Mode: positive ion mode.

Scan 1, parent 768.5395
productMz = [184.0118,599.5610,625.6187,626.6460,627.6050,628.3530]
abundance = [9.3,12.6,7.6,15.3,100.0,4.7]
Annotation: Tentative composition C43H77NO8P+. The selected precursor is its M+2 isotope peak. Elutes at 50.7 min.

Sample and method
Source: Mus musculus
Mass spectrometer: LTQ Orbitrap Velos Pro
Preparation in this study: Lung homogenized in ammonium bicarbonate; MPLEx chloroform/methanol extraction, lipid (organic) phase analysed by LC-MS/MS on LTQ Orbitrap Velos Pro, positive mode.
Time: 7 days
Method: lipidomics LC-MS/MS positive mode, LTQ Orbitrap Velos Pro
Material: lung
Dataset: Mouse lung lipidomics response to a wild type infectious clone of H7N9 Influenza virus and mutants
Keywords: omics, lipidomics, H7N9
